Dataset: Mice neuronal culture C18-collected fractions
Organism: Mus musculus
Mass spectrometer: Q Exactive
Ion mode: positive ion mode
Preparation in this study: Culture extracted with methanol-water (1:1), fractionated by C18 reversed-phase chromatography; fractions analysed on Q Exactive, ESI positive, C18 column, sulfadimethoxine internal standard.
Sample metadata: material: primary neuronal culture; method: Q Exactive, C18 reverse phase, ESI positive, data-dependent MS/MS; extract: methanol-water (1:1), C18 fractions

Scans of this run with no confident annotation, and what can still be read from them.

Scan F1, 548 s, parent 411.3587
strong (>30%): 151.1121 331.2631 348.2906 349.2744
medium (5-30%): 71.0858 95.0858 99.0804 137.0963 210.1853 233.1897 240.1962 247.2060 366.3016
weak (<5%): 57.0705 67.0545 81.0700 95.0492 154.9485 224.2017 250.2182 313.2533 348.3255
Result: Losses from the precursor: C2H7N to 366.3016. By mass alone: 151.1121 C10H15O+, 137.0963 C9H13O+, 99.0804 C6H11O+, 95.0858 C7H11+, 71.0858 C5H11+. Tentative formulas, best first: C24H47N2O3+, score 0.24. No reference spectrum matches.

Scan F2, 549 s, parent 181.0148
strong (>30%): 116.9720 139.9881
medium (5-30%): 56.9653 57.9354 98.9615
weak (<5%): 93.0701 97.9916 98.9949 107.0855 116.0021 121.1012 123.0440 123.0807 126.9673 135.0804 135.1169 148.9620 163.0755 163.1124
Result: Reads as inorganic or metal-containing ion. Confidence 0.80.

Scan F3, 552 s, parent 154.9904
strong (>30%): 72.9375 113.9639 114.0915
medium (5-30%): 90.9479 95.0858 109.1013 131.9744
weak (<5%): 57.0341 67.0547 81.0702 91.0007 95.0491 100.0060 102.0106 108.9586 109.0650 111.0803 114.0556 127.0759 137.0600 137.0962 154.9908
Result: Reads as iron adduct ion (FeC4H7N2O+). Confidence 0.96.

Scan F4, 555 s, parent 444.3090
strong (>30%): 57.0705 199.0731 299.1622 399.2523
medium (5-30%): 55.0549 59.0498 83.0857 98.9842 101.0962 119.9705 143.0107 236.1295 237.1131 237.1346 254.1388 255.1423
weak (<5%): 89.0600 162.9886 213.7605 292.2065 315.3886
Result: Losses from the precursor: C2H7N to 399.2523. Fragments: 399.2523 C18H40O7P+, 299.1622 C12H28O6P+, 199.0731 C6H16O5P+, 57.0705 C4H9+. C20H47NO7P+; most likely C20H43O7P as [M+NH4]+. No structure assigned. Confidence 0.87.

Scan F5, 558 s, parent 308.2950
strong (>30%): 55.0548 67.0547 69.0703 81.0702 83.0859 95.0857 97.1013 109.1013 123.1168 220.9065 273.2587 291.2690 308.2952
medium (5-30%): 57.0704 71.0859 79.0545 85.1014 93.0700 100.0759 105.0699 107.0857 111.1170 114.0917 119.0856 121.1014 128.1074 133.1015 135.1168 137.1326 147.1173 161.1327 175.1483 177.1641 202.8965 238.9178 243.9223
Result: Losses from the precursor: NH3 to 291.2690, H2O + NH3 to 273.2587. Fragment formulas: 95.0857 C7H11+, 81.0702 C6H9+. Tentatively the lipid FA 20:2 amide (C20H37NO, [M+H]+). Confidence 0.58.

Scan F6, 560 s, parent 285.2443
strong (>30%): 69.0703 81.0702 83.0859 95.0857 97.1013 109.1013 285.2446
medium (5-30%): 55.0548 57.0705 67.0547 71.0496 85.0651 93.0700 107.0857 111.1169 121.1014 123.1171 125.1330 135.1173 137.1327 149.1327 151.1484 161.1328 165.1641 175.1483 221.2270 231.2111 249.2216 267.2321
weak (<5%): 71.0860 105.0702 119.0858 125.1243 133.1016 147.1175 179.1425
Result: Losses from the precursor: CH2O2 + H2O to 221.2270. By mass alone: 109.1013 C8H13+, 95.0857 C7H11+, 83.0859 C6H11+, 81.0702 C6H9+, 69.0703 C5H9+. No formula scored well. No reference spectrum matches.

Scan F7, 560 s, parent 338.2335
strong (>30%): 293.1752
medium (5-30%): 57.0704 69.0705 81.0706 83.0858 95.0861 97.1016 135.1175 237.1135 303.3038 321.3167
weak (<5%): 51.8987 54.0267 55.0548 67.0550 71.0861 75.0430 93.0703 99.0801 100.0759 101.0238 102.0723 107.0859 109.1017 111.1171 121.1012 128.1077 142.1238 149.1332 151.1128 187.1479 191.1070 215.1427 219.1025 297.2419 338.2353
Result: Losses from the precursor: C2H7N to 293.1752. Tentative formulas, best first: C19H32NO4+, score 0.78. Under C19H32NO4+: fragment formulas: 293.1752 C17H25O4+, 57.0704 C4H9+. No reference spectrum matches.

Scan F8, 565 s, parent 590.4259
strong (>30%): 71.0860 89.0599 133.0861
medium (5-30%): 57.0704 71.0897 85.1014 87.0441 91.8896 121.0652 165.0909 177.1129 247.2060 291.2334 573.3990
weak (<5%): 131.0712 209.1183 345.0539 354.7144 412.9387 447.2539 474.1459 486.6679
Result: Main product ions: 247.2060 C17H27O+, 121.0652 C8H9O+, 85.1014 C6H13+, 71.0860 C5H11+. [M+NH4]+ of C31H56O9; a weak lead is CCCCCCCCCc1ccc(OCCOCCOCCOCCOCCOCCOCCOCCO)cc1 or something close to it. Confidence 0.53.
Structure candidates for C31H56O9 [M+NH4]+, most likely first: CCCCCCCCCc1ccc(OCCOCCOCCOCCOCCOCCOCCOCCO)cc1 42% | CCCCCCC(C)(C)c1ccc(OCCOCCOCCOCCOCCOCCOCCOCCO)cc1 7% | CCC(C)CCC(CC)c1ccc(OCCOCCOCCOCCOCCOCCOCCOCCO)cc1 3% | other 48%

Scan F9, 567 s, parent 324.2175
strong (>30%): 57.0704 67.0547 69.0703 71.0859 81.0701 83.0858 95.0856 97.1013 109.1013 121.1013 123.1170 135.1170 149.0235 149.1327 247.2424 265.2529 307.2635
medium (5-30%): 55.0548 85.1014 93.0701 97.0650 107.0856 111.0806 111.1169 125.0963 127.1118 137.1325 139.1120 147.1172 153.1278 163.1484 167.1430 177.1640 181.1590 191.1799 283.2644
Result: Fragment formulas: 149.0235 C8H5O3+, 95.0856 C7H11+, 81.0701 C6H9+, 57.0704 C4H9+. C18H30NO4+; most likely C18H26O4 as [M+NH4]+. No structure assigned. Confidence 0.84.

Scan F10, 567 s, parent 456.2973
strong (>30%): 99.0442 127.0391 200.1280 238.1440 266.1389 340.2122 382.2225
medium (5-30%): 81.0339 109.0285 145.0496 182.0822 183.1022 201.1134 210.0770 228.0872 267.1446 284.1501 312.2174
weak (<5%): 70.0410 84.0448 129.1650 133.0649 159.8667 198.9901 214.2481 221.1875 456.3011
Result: Peaks explained: 382.2225 C20H32NO6+, 238.1440 C13H20NO3+. Ion formula probably C24H42NO7+. Confidence 0.77.

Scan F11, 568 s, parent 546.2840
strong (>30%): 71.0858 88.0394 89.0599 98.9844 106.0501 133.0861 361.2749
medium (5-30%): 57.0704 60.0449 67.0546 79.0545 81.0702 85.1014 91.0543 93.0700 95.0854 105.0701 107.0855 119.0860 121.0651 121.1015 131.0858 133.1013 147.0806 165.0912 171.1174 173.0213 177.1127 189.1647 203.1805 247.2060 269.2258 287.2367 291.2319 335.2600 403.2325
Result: Main product ions: 89.0599 C4H9O2+, 88.0394 C3H6NO2+. Tentatively the lipid LPS 20:4 (C26H44NO9P, [M+H]+). Confidence 0.67.

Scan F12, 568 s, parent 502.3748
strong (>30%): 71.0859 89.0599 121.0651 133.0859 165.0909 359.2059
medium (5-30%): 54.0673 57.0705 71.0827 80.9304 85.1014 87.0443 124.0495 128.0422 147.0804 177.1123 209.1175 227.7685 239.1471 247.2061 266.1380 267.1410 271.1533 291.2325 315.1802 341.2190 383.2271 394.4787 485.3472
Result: Losses from the precursor: NH3 to 485.3472. Peaks explained: 359.2059 C18H31O7+, 165.0909 C10H13O2+, 121.0651 C8H9O+. [M+NH4]+ of C27H48O7; a weak lead is CCCCCCCCCc1ccc(OCCOCCOCCOCCOCCOCCO)cc1 or something close to it. Confidence 0.51.
Structure candidates for C27H48O7 [M+NH4]+, most likely first: CCCCCCC(C)(C)c1ccc(OCCOCCOCCOCCOCCOCCO)cc1 21% | CCCCCCCCCc1ccc(OCCOCCOCCOCCOCCOCCO)cc1 14% | other 65%

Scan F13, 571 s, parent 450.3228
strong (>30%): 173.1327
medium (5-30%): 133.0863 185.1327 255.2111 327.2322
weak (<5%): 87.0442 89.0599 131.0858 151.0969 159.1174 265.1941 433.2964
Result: Fragments: 255.2111 C19H27+, 185.1327 C14H17+, 173.1327 C13H17+. Likely CC(C)c1ccc2c(c1)CCC1C(C)(C(=O)OCCOCCOCCO)CCCC21C (C26H40O5, [M+NH4]+). Class: Prenol lipids. Confidence 0.75.
Structure candidates for C26H40O5 [M+NH4]+, most likely first: CC(C)c1ccc2c(c1)CCC1C(C)(C(=O)OCCOCCOCCO)CCCC21C 75% | other 25%

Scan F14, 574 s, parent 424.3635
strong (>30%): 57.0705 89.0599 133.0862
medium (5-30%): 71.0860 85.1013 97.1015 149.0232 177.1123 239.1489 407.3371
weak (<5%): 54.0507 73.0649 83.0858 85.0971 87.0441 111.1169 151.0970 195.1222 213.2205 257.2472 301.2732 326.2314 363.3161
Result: Losses from the precursor: NH3 to 407.3371. Assigned ions: 407.3371 C22H47O6+, 239.1489 C10H23O6+, 97.1015 C7H13+, 85.1013 C6H13+, 71.0860 C5H11+, 57.0705 C4H9+. [M+NH4]+ of C22H46O6; a weak lead is Laureth-5, CCCCCCCCCCCCOCCOCCOCCOCCOCCO or something close to it. Confidence 0.68.
Structure candidates for C22H46O6 [M+NH4]+, most likely first: Laureth-5, CCCCCCCCCCCCOCCOCCOCCOCCOCCO 68% | CCCCCC(C)CCCCCOCCOCCOCCOCCOCCO 7% | CCCCCCCCC(C)CCOCCOCCOCCOCCOCCO 6% | CCCCCCC(C)CCCCOCCOCCOCCOCCOCCO 3% | other 16%

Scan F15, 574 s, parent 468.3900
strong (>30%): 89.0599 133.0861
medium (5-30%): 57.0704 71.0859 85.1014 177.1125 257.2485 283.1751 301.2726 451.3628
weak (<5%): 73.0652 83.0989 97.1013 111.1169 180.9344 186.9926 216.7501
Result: Losses from the precursor: NH3 to 451.3628. Peaks explained: 71.0859 C5H11+, 57.0704 C4H9+. [M+NH4]+ of C24H50O7; a weak lead is Hexaethylene glycol monododecyl ether, CCCCCCCCCCCCOCCOCCOCCOCCOCCOCCO or something close to it. Confidence 0.57.
Structure candidates for C24H50O7 [M+NH4]+, most likely first: Hexaethylene glycol monododecyl ether, CCCCCCCCCCCCOCCOCCOCCOCCOCCOCCO 57% | other 43%

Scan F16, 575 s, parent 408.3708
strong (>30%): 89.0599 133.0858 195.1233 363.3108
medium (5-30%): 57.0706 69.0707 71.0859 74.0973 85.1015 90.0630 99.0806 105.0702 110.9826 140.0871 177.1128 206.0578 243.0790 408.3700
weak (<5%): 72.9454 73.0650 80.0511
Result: Peaks explained: 363.3108 C20H43O5+, 195.1233 C8H19O5+, 105.0702 C8H9+, 85.1015 C6H13+, 71.0859 C5H11+, 57.0706 C4H9+. [M+NH4]+ of C22H46O5; a weak lead is 2-[2-[2-(2-tetradecoxyethoxy)ethoxy]ethoxy]ethanol, CCCCCCCCCCCCCCOCCOCCOCCOCCO or something close to it. Class: Organooxygen compounds. Confidence 0.69.
Structure candidates for C22H46O5 [M+NH4]+, most likely first: 2-[2-[2-(2-tetradecoxyethoxy)ethoxy]ethoxy]ethanol, CCCCCCCCCCCCCCOCCOCCOCCOCCO 69% | other 31%
